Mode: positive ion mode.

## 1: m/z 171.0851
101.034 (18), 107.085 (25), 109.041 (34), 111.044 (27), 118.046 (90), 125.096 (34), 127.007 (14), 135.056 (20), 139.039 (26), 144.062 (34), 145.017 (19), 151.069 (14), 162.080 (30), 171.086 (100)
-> Fragments with one fitting formula: 125.096 C8H13O+, 107.085 C8H11+. tR 0.9 min.

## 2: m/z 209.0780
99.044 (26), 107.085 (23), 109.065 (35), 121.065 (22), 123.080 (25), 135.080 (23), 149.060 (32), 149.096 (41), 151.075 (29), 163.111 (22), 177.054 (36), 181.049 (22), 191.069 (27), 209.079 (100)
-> Likely formula C9H14O4 ([M+Na]+, ion C9H14NaO4+). Another ion of the same compound would help confirm this. tR 0.9 min.

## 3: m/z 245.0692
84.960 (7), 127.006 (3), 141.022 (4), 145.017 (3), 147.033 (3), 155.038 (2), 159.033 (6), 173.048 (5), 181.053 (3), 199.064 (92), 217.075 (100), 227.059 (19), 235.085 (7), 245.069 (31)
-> Likely metal adduct ion. tR 0.9 min.

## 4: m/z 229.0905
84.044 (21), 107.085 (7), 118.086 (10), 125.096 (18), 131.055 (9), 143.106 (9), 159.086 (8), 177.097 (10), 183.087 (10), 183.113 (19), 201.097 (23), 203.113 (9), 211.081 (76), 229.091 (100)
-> Losses from the precursor: H2O to 211.081, CO to 201.097. Fragments with one fitting formula: 143.106 C8H15O2+, 125.096 C8H13O+, 107.085 C8H11+. tR 0.9 min.

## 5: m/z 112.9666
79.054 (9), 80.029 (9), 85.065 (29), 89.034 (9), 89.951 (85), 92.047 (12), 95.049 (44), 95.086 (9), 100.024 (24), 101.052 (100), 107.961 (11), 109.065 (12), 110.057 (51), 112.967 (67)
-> No annotation. tR 0.9 min.

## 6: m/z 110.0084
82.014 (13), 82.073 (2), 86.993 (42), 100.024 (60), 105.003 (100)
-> Likely magnesium adduct ion: MgC3H4NO2+. tR 1.0 min.

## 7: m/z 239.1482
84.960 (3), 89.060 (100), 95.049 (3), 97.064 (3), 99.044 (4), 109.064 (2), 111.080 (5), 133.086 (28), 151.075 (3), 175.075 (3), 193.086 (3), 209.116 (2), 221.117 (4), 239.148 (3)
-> Assigned ions: 133.086 C6H13O3+, 111.080 C7H11O+, 99.044 C5H7O2+, 89.060 C4H9O2+. Likely pentaethylene glycol, OCCOCCOCCOCCOCCO (C10H22O6, [M+H]+). Likely class: Organooxygen compounds. tR 1.0 min.
Candidates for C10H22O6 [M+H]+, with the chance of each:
- pentaethylene glycol, OCCOCCOCCOCCOCCO (85%)
- something else (15%)

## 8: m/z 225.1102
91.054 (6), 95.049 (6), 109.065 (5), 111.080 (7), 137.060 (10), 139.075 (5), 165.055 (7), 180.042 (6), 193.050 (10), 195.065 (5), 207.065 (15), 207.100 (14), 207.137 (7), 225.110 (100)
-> Losses from the precursor: H2O to 207.100. Tentative composition C10H18NaO4+. This scan alone may not settle the call. tR 1.0 min.

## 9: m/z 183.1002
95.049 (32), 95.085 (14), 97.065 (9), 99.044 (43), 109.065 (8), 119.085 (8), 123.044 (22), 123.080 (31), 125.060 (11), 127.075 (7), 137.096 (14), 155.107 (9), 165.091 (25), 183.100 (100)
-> Losses from the precursor: H2O to 165.091, C2H4O2 to 123.080, CH2O2 + H2O to 119.085. Fragments with one fitting formula: 137.096 C9H13O+, 125.060 C7H9O2+, 123.080 C8H11O+, 123.044 C7H7O2+, 99.044 C5H7O2+, 97.065 C6H9O+, 95.085 C7H11+, 95.049 C6H7O+. tR 1.0 min.

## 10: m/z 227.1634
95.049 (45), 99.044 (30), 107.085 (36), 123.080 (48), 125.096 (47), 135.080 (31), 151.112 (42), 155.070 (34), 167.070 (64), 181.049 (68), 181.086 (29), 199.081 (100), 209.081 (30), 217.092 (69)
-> Likely formula C13H22O3 ([M+H]+, ion C13H23O3+). This scan alone may not settle the call. tR 1.0 min.

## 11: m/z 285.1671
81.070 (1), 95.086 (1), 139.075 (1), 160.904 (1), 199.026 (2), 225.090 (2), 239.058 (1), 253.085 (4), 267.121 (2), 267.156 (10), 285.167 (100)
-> Losses from the precursor: H2O to 267.156. Tentative composition C13H26NaO5+. tR 1.1 min.

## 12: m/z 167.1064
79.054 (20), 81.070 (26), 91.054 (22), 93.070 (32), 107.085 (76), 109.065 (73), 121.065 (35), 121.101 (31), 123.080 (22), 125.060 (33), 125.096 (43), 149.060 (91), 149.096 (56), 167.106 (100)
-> Losses from the precursor: H2O to 149.096, C2H2O to 125.096, C2H6O to 121.065, C2H4O2 to 107.085. Assigned ions: 149.096 C10H13O+, 125.096 C8H13O+, 109.065 C7H9O+, 107.085 C8H11+. Ion formula C10H15O2+; adduct and structure open. tR 1.1 min.

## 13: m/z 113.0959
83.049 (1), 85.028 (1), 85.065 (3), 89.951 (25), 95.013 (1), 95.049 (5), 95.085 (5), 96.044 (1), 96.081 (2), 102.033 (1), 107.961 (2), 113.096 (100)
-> Losses from the precursor: H2O to 95.085, C2H4 to 85.065. Main product ions: 95.085 C7H11+, 85.065 C5H9O+, 83.049 C5H7O+. Tentative composition C7H13O+. tR 1.1 min.

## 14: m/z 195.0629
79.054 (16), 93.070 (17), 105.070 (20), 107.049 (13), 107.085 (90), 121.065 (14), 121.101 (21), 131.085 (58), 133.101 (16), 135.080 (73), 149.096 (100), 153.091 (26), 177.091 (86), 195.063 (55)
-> Fragments: 121.065 C8H9O+, 107.049 C7H7O+, 93.070 C7H9+, 79.054 C6H7+. Tentative composition C8H12NaO4+. tR 1.1 min.

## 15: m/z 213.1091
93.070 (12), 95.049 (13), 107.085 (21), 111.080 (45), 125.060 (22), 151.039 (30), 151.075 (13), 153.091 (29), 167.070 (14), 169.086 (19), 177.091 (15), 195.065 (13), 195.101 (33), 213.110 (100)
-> Tentative composition C9H18NaO4+. This scan alone may not settle the call. tR 1.1 min.

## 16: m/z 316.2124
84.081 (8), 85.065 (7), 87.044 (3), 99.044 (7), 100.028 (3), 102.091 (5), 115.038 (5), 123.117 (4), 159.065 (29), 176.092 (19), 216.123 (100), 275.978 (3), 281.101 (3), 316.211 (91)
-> Fragments: 216.123 C10H18NO4+, 176.092 C7H14NO4+, 159.065 C7H11O4+, 99.044 C5H7O2+, 85.065 C5H9O+, 84.081 C5H10N+. [M+H]+ of C16H29NO5; best candidate, uncertain: COC(=O)CCC(=O)OCCN1C(C)(C)CC(O)CC1(C)C. tR 1.1 min.
Candidates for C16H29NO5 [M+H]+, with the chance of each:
- COC(=O)CCC(=O)OCCN1C(C)(C)CC(O)CC1(C)C (65%)
- C=C(CC(=O)OC)OOCCN1C(C)(C)CC(O)CC1(C)C (6%)
- COC(=O)CCC(=O)OCCN1C(C)(C)CCC(O)C1(C)C (3%)
- something else (26%)

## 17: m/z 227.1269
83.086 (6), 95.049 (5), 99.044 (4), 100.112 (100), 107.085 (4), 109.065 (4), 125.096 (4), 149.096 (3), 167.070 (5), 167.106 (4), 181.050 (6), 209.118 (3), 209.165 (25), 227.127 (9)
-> Fragment formulas: 167.106 C10H15O2+, 167.070 C9H11O3+, 95.049 C6H7O+, 83.086 C6H11+. Likely formula C12H18O4 ([M+H]+, ion C12H19O4+). Some main peaks are unassigned, so the spectrum may be mixed. tR 1.3 min.

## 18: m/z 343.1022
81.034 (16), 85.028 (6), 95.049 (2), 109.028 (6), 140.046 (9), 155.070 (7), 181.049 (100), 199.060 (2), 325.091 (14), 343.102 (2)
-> Losses from the precursor: H2O to 325.091, C6H10O5 to 181.049. [M+H-H2O]+ of C15H20O10; a weak lead is COc1cc(C(=O)OCC2OC(O)C(O)C(O)C2O)cc(OC)c1O or something close to it. Likely class: Tannins. tR 1.5 min.
Candidates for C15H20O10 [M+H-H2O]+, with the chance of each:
- COc1cc(C(=O)OCC2OC(O)C(O)C(O)C2O)cc(OC)c1O (59%)
- Benzoic acid + 1O, 2MeO, O-Hex, COc1cc(C(=O)OC2OC(CO)C(O)C(O)C2O)cc(OC)c1O (5%)
- something else (36%)

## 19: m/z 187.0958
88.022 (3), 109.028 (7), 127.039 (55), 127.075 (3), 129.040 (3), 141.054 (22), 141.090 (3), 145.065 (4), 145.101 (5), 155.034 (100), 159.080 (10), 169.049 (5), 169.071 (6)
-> Losses from the precursor: C2H6O to 141.054. Assigned ions: 141.054 C7H9O3+, 127.039 C6H7O3+, 109.028 C6H5O2+. Likely formula C9H14O4 ([M+H]+, ion C9H15O4+). Some main peaks are unassigned, so the spectrum may be mixed. tR 1.6 min.

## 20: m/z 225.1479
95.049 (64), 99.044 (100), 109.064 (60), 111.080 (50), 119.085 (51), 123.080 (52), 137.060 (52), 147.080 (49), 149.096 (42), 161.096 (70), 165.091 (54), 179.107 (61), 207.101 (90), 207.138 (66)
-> Losses from the precursor: H2O to 207.138, C2H6O to 179.107. Fragments: 161.096 C11H13O+, 99.044 C5H7O2+. Likely formula C13H20O3 ([M+H]+, ion C13H21O3+). tR 1.6 min.

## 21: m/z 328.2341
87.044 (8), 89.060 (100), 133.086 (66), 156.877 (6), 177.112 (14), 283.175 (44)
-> Peaks explained: 283.175 C12H27O7+, 133.086 C6H13O3+, 89.060 C4H9O2+. [M+NH4]+ of C14H30O7; best candidate, uncertain: CCOCCOCCOCCOCCOCCOCCO. Likely class: Organooxygen compounds. tR 1.7 min.
Candidates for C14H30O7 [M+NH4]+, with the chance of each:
- CCOCCOCCOCCOCCOCCOCCO (62%)
- something else (38%)

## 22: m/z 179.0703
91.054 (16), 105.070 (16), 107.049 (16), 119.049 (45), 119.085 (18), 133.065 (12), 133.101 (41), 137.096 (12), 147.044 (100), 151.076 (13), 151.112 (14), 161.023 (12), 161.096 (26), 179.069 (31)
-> Losses from the precursor: CO to 151.076, CH4O to 147.044, C2H4O2 to 119.049, C2H2O3 to 105.070. Fragment formulas: 147.044 C9H7O2+, 119.049 C8H7O+. [M+H]+ of C10H10O3; a weak lead is Methyl 4-hydroxycinnamate, COC(=O)C=Cc1ccc(O)cc1 or something close to it. tR 1.8 min.
Candidates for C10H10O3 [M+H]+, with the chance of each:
- Methyl 4-hydroxycinnamate, COC(=O)C=Cc1ccc(O)cc1 (34%)
- Coniferyl aldehyde, COc1cc(C=CC=O)ccc1O (7%)
- something else (59%)

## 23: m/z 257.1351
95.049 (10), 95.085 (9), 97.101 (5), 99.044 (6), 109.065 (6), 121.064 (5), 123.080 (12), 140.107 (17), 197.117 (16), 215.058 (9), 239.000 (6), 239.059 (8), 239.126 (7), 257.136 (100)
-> Losses from the precursor: H2O to 239.126. Tentative composition C11H22NaO5+. This scan alone may not settle the call. tR 1.8 min.

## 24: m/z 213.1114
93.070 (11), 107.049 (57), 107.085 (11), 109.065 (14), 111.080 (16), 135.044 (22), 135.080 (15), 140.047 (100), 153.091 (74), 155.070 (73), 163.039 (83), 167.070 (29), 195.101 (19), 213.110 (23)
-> Losses from the precursor: H2O to 195.101, C2H6O to 167.070, C2H4O2 to 153.091. Tentative composition C11H17O4+. This scan alone may not settle the call. tR 1.8 min.

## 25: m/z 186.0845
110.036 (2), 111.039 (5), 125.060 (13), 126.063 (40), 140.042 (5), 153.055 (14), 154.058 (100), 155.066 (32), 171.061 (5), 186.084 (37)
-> Losses from the precursor: CH4O to 154.058, C2H4O2 to 126.063. Ion formula C9H13O4+; adduct and structure open. The selected precursor is its M+1 isotope peak. tR 1.8 min.

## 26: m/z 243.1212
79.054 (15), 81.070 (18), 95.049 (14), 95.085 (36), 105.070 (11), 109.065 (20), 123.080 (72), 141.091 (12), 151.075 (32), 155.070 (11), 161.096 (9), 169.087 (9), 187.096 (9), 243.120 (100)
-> [M+Na]+ of C11H16N4O; best candidate, uncertain: Lidamidine, CNC(=N)NC(=O)Nc1c(C)cccc1C. This scan alone may not settle the call. tR 1.9 min.
Candidates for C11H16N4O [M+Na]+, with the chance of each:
- Lidamidine, CNC(=N)NC(=O)Nc1c(C)cccc1C (57%)
- something else (43%)

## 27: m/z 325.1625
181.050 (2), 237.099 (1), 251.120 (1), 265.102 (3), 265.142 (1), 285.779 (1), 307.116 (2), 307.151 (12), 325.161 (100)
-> Losses from the precursor: C2H4O2 to 265.142. Ion formula C15H26NaO6+; adduct and structure open. This scan alone may not settle the call. tR 1.9 min.
Candidates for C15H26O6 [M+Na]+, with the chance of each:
- CC(=O)CC1OCC(CC2OC2C(C)C(C)O)C(O)C1O (11%)
- something else (89%)

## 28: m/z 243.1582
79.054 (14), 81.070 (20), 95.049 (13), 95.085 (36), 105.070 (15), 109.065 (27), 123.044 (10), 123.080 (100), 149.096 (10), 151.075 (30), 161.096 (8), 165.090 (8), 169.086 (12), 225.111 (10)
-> Likely formula C13H22O4 ([M+H]+, ion C13H23O4+). tR 1.9 min.

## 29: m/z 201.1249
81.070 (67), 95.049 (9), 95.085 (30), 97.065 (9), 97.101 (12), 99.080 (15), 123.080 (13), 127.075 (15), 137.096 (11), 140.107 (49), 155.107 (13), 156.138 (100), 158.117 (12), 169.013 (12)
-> Fragments with one fitting formula: 158.117 C8H16NO2+, 155.107 C9H15O2+, 140.107 C8H14NO+, 127.075 C7H11O2+, 123.080 C8H11O+, 99.080 C6H11O+, 95.085 C7H11+, 81.070 C6H9+. tR 1.9 min.

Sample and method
Organism listed for the study: Homo sapiens
Acquired on: Q Exactive
Material: surface swab
Setting: house
Extract: ethanol
Data set: Homechem LCMS data
MassIVE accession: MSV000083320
